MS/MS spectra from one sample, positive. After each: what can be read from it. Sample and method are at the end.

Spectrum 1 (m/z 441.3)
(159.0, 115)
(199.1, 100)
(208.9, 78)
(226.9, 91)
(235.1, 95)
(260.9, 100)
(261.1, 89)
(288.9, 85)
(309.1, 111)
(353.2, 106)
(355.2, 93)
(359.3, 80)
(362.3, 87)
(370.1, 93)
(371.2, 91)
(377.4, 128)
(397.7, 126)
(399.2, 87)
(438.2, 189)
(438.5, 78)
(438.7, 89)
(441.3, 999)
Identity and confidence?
Best ion formula, uncertain: C26H42NaO4+. A better scan would help confirm this. Retention time: 10.4 min.

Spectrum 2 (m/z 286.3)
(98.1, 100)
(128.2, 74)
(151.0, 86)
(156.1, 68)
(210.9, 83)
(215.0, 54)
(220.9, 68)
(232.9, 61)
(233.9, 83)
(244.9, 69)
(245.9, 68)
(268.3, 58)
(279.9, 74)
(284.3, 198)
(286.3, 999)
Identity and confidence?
Composition C18H40NO+; not identified further. A better scan would help confirm this. Retention time: 10.4 min.

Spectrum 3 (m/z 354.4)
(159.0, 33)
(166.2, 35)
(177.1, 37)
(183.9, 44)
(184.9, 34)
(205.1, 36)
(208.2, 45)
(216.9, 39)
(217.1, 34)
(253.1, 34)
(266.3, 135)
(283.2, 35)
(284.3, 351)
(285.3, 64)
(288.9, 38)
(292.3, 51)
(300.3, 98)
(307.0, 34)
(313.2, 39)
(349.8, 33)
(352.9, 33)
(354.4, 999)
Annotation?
Best ion formula, uncertain: C23H48NO+. Retention time: 10.5 min.

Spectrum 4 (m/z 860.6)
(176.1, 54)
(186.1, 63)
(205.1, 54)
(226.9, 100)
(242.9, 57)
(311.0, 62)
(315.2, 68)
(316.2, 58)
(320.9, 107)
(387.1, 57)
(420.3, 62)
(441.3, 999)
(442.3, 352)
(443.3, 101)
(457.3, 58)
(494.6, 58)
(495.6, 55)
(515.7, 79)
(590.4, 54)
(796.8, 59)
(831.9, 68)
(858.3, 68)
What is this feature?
Composition C52H84NaO8+; not identified further. The selected precursor is its M+1 isotope peak. Retention time: 10.5 min.

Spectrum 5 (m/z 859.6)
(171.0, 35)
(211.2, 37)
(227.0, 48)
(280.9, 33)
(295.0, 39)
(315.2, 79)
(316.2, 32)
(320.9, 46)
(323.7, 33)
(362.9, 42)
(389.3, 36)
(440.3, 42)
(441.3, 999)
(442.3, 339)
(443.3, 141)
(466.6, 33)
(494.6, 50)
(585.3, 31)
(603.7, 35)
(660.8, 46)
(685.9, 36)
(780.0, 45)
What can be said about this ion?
Composition C52H84NaO8+; not identified further. A better scan would help confirm this. Retention time: 10.5 min.

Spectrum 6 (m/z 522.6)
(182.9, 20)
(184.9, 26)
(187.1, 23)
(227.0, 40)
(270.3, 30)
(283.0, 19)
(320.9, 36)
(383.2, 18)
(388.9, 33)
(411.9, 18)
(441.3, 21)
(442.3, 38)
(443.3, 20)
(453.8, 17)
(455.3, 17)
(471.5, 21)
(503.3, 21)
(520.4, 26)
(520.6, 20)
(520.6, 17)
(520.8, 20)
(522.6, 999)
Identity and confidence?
Best ion formula, uncertain: C36H76N+. A better scan would help confirm this. Retention time: 10.7 min.

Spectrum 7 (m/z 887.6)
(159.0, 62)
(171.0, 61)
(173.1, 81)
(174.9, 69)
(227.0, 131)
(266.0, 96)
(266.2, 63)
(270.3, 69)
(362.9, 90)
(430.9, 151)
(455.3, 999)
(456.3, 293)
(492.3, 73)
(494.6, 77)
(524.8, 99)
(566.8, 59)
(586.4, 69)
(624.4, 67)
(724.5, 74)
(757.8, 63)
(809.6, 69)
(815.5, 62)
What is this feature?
Best ion formula, uncertain: C54H88NaO8+. A better scan would help confirm this. Retention time: 10.9 min.

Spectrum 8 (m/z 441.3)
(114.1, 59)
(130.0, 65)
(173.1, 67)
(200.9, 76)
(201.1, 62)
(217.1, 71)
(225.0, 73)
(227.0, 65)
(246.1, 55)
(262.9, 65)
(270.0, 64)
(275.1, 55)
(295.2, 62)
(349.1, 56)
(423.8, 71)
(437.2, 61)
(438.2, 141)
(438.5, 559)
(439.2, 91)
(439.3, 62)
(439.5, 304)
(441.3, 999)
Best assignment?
Best ion formula, uncertain: C26H42NaO4+. A better scan would help confirm this. Retention time: 11.1 min.

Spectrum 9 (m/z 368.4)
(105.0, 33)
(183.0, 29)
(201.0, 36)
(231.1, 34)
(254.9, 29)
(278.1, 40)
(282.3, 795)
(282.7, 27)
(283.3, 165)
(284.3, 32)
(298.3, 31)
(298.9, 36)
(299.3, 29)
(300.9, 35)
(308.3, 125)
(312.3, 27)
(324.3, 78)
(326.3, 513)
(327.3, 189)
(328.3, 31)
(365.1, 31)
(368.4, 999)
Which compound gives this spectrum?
Best ion formula, uncertain: C23H46NO2+. A better scan would help confirm this. Retention time: 11.1 min.

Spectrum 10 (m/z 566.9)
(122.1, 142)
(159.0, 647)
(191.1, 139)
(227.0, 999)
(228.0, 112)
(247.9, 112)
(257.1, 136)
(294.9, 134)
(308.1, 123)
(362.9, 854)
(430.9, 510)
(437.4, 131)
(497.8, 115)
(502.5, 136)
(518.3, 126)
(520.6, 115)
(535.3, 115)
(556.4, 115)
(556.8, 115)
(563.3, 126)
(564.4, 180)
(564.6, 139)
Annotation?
Likely inorganic or metal-containing ion. A better scan would help confirm this. Retention time: 11.1 min.

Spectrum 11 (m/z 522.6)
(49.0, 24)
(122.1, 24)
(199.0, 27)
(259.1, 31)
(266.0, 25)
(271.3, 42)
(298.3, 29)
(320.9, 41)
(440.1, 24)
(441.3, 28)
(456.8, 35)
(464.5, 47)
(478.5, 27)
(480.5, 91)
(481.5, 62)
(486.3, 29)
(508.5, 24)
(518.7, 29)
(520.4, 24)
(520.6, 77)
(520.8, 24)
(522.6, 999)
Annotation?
Best ion formula, uncertain: C36H76N+. A better scan would help confirm this. Retention time: 11.3 min.

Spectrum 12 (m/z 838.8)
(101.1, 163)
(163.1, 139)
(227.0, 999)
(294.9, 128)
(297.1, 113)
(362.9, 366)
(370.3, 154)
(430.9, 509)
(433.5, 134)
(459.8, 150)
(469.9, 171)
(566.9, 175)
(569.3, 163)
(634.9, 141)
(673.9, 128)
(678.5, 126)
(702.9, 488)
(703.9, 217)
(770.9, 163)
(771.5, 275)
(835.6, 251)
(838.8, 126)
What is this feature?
Reads as salt cluster ion (C12H8O20F6Na11+). A better scan would help confirm this. Retention time: 11.4 min.

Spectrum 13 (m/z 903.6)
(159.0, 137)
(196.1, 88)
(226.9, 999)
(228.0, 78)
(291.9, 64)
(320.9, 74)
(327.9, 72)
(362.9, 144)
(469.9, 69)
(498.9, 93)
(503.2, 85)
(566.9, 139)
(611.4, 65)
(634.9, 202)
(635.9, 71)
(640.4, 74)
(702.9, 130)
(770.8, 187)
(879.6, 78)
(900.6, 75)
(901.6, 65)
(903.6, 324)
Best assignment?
Best ion formula, uncertain: C55H75N4O7+. A better scan would help confirm this. Retention time: 11.5 min.

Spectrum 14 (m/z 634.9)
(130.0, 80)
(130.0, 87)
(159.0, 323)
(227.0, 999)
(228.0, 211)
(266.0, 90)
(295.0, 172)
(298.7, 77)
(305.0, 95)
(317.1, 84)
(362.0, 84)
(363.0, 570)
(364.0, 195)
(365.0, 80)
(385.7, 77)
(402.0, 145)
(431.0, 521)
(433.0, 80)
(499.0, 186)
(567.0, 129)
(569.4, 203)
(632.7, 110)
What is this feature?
Likely inorganic or metal-containing ion. A better scan would help confirm this. Retention time: 11.5 min.

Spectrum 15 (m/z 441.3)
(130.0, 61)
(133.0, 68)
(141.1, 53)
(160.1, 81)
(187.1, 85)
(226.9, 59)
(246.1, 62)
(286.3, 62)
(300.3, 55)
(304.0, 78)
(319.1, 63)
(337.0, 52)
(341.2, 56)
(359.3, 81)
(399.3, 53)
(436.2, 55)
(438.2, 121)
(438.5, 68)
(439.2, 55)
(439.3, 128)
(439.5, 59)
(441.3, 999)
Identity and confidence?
Best ion formula, uncertain: C26H42NaO4+. A better scan would help confirm this. Retention time: 11.6 min.

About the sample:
MS platform: maXis
This injection: run type: blank; method: LC-ESI-qToF MS/MS, maXis
Data set: Cyanobacteria
Repository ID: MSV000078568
